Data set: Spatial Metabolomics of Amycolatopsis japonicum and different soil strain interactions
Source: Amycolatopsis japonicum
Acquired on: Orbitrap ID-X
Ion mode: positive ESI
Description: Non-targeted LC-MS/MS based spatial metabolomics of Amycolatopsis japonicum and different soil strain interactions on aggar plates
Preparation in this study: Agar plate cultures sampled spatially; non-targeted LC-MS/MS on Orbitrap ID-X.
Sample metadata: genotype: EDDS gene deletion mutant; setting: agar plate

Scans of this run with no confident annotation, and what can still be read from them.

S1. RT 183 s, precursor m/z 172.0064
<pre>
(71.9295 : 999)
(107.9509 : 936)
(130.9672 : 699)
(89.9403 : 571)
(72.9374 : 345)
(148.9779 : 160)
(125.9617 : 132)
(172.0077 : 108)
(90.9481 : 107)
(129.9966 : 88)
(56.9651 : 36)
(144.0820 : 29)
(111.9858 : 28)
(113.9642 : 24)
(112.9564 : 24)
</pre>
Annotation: Likely inorganic or metal-containing ion. (p = 0.80)

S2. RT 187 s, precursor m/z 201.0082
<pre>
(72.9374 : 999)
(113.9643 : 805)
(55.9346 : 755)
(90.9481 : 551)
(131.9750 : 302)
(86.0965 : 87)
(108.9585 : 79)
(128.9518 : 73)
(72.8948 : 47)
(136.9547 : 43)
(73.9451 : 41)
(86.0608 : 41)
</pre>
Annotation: Likely inorganic or metal-containing ion. (p = 0.80)

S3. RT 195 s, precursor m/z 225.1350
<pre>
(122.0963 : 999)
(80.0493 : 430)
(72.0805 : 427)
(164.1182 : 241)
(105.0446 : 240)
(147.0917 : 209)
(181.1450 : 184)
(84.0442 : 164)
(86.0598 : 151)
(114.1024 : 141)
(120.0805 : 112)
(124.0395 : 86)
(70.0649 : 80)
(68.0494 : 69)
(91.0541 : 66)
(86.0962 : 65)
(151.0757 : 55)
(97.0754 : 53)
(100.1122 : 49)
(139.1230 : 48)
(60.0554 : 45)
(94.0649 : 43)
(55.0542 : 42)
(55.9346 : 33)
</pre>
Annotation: Likely formula C10H16N4O2 ([M+H]+, ion C10H17N4O2+). (p = 0.80).
Peaks:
  55.0542 C4H7+ (C6H10N4O2 lost)
  68.0494 C4H6N+ (C6H11N3O2 lost)
  70.0649 C4H8N+ (C6H9N3O2 lost)
  72.0805 C4H10N+ (C6H7N3O2 lost)
  80.0493 C5H6N+ (C5H11N3O2 lost)
  84.0442 C4H6NO+ (C6H11N3O lost)
  86.0598 C4H8NO+ (C6H9N3O lost)
  86.0962 C5H12N+ (C5H5N3O2 lost)
  91.0541 C7H7+ (C3H10N4O2 lost)
  94.0649 C6H8N+ (C4H9N3O2 lost)
  97.0754 C5H9N2+ (C5H8N2O2 lost)
  100.1122 C6H14N+ (C4H3N3O2 lost)
  105.0446 C6H5N2+ (C4H12N2O2 lost)
  114.1024 C5H12N3+ (C5H5NO2 lost)
  120.0805 C8H10N+ (C2H7N3O2 lost)
  122.0963 C8H12N+ (C2H5N3O2 lost)
  124.0395 C6H6NO2+ (C4H11N3 lost)
  139.1230 C8H15N2+ (C2H2N2O2 lost)
  147.0917 C9H11N2+ (CH6N2O2 lost)
  164.1182 C9H14N3+ (CH3NO2 lost)
  181.1450 C9H17N4+ (CO2 lost)

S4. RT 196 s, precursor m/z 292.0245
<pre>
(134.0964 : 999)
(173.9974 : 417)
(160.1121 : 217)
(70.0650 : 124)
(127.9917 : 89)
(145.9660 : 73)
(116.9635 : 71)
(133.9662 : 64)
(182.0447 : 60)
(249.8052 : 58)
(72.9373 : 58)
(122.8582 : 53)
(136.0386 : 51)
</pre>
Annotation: By mass alone: 70.0650 C4H8N+. No confident formula. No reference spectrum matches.

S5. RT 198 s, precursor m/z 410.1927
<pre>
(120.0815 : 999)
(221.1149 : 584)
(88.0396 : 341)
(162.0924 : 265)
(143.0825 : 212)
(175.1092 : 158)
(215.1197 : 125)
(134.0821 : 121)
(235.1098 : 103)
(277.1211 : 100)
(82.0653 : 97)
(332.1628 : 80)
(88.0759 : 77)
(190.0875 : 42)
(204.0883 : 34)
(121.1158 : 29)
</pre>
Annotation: By mass alone: 88.0759 C4H10NO+, 88.0396 C3H6NO2+, 82.0653 C5H8N+. No confident formula. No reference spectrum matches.

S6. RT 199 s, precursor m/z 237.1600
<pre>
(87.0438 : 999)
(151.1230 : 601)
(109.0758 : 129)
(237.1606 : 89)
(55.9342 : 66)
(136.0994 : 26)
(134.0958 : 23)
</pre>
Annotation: Best ion formula, uncertain: C13H21N2O2+. (p = 0.68).
Peaks:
  87.0438 C4H7O2+ (C9H14N2 lost)
  109.0758 C6H9N2+ (C7H12O2 lost)
  151.1230 C9H15N2+ (C4H6O2 lost)
  237.1606 C13H21N2O2+ precursor

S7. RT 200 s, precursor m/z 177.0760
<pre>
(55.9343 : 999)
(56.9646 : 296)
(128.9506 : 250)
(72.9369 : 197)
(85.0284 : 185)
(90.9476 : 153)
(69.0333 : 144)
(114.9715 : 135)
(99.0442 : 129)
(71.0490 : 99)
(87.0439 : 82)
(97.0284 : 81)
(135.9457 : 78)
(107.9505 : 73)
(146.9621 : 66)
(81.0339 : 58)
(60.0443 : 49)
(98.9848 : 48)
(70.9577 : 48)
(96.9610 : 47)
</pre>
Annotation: Best ion formula, uncertain: C7H13O5+. Some main peaks are unassigned, so the spectrum may be mixed.

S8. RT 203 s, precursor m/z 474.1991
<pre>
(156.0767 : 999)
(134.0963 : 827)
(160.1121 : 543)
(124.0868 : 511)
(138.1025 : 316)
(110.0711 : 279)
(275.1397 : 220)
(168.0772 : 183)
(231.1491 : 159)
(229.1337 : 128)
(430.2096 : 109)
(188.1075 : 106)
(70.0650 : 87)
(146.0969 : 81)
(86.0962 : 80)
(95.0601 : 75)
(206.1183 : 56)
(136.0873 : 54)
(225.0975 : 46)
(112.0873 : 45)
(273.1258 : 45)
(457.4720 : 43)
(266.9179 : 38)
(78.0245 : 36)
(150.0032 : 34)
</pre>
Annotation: Losses from the precursor: CO2 to 430.2096. By mass alone: 160.1121 C11H14N+, 156.0767 C6H10N3O2+, 146.0969 C10H12N+, 138.1025 C7H12N3+, 134.0963 C9H12N+, 124.0868 C6H10N3+, 110.0711 C5H8N3+, 95.0601 C5H7N2+, 86.0962 C5H12N+, 70.0650 C4H8N+. Possible markers: 110.0711 (histidine immonium). Candidate ion formulas, none certain: C22H28N5O7+ 0.18. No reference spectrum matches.

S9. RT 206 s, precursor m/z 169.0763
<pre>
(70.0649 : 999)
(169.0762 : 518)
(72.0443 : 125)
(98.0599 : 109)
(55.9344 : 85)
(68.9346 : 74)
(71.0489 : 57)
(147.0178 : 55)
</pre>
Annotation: Composition C11H9N2+; not identified further.

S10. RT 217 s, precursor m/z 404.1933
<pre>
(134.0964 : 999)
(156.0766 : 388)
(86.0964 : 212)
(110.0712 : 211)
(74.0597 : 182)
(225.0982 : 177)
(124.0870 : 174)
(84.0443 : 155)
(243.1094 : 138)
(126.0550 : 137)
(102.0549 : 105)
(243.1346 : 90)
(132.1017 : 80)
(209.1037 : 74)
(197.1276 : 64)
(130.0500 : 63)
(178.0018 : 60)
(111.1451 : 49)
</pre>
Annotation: [M+H]+ of C19H25N5O5; a weak lead is CNC(Cc1ccccc1)C(=O)NC(CNC(Cc1c[nH]cn1)C(=O)O)C(=O)O or something close to it. (p = 0.63).
Ranked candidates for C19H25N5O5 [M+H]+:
  0.63 CNC(Cc1ccccc1)C(=O)NC(CNC(Cc1c[nH]cn1)C(=O)O)C(=O)O
  0.37 none of these
Peaks:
  74.0597 C3H8NO+
  84.0443 C4H6NO+
  86.0964 C5H12N+
  102.0549 C4H8NO2+
  110.0712 C5H8N3+
  124.0870 C6H10N3+
  126.0550 C6H8NO2+
  130.0500 C5H8NO3+
  132.1017 C6H14NO2+
  134.0964 C9H12N+
  156.0766 C6H10N3O2+
  197.1276 C10H17N2O2+
  209.1037 C9H13N4O2+ (C10H13NO3 lost)
  225.0982 C9H13N4O3+ (C10H13NO2 lost)
  243.1094 C9H15N4O4+ (C10H11NO lost)
  243.1346 C11H19N2O4+ (C8H7N3O lost)

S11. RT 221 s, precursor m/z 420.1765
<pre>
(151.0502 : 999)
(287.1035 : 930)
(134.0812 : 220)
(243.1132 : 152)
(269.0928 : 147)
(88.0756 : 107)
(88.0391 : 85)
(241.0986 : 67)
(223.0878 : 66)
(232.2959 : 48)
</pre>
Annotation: By mass alone: 134.0812 C5H12NO3+, 88.0756 C4H10NO+, 88.0391 C3H6NO2+. No confident formula. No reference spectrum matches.

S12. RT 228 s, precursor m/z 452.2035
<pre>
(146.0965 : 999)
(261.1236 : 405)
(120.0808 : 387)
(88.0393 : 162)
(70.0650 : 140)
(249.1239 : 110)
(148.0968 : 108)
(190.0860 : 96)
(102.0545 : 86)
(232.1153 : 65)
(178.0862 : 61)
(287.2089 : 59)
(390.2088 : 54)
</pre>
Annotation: Best ion formula, uncertain: C21H30N3O8+. Another ion of the same compound would help confirm this. (p = 0.52).
Peaks:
  70.0650 C4H8N+
  88.0393 C3H6NO2+
  102.0545 C4H8NO2+
  120.0808 C8H10N+
  146.0965 C10H12N+
  148.0968 C6H14NO3+
  178.0862 C10H12NO2+
  190.0860 C11H12NO2+
  249.1239 C13H17N2O3+
  261.1236 C14H17N2O3+ (C7H13NO5 lost)

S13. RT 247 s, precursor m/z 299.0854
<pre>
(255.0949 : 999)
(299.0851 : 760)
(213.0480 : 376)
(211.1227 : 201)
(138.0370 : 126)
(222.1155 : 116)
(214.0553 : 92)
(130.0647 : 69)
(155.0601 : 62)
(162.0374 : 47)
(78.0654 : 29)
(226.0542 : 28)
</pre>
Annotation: Best ion formula, uncertain: C16H15N2O2S+. (p = 0.72).
Peaks:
  130.0647 C9H8N+ (C7H7NO2S lost)
  138.0370 C7H8NS+ (C9H7NO2 lost)
  155.0601 C10H7N2+ (C6H8O2S lost)
  162.0374 C9H8NS+ (C7H7NO2 lost)
  211.1227 C14H15N2+ (C2O2S lost)
  213.0480 C12H9N2S+ (C4H6O2 lost)
  222.1155 C15H14N2+•
  255.0949 C15H15N2S+ (CO2 lost)
  299.0851 C16H15N2O2S+ precursor

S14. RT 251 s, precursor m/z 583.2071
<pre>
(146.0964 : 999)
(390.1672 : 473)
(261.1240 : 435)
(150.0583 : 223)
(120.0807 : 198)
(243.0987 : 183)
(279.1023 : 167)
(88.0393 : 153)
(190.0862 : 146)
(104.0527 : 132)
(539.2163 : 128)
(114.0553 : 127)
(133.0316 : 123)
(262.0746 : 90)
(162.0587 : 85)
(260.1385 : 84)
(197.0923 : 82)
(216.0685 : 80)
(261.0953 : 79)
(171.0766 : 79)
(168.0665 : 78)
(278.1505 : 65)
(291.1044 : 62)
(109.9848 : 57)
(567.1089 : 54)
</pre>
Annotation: Losses from the precursor: CO2 to 539.2163. By mass alone: 171.0766 C7H11N2O3+, 146.0964 C10H12N+, 120.0807 C8H10N+, 114.0553 C5H8NO2+, 88.0393 C3H6NO2+. Possible markers: 120.0807 (phenylalanine immonium). No confident formula. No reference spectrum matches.

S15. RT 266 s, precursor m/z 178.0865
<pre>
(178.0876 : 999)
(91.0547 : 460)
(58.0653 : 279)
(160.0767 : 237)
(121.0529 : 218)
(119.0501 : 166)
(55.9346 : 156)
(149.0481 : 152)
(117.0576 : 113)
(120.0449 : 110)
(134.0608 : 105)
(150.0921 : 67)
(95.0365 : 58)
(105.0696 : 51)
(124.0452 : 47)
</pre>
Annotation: Losses from the precursor: H2O to 160.0767, CO to 150.0921. By mass alone: 105.0696 C8H9+, 91.0547 C7H7+, 58.0653 C3H8N+. Possible markers: 91.0547 (benzyl or tropylium). No confident formula. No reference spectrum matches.

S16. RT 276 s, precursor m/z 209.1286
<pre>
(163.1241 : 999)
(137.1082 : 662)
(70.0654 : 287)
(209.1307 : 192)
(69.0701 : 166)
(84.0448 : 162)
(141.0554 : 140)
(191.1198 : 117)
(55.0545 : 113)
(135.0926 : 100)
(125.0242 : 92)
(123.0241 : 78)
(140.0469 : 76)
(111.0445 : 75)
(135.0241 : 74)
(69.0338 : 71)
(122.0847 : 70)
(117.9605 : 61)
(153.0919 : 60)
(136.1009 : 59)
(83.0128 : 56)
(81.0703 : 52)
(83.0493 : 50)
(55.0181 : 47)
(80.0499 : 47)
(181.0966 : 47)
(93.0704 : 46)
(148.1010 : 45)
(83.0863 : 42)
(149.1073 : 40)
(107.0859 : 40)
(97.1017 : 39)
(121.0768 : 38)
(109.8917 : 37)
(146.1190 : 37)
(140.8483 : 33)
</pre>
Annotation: Composition C11H17N2O2+; not identified further. This scan alone may not settle the call.
